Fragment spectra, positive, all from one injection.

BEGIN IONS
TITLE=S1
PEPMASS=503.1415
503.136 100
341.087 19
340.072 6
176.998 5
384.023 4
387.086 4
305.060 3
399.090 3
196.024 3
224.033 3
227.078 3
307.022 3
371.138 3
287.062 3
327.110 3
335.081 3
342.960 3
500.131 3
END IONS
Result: Precursor loses C6H10O5 to 341.087, C6H8O6 to 327.110. It comes off at 31 s.

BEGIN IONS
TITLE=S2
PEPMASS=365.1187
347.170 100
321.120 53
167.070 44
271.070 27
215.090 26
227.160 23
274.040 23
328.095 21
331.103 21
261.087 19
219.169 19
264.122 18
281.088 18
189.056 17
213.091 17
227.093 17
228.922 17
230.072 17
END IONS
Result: Not annotated. It comes off at 132 s.

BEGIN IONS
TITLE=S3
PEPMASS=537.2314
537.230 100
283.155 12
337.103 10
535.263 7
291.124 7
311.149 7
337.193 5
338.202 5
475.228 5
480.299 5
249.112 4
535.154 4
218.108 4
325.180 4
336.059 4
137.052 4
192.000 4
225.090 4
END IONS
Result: Tentative composition C25H38NaO11+. Another ion of the same compound would help confirm this. It comes off at 173 s.

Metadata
Organism or sample type: Homo sapiens
Instrument: maXis
Clinical group: healthy
Material: skin
Study: DrugMetabolism
Tags: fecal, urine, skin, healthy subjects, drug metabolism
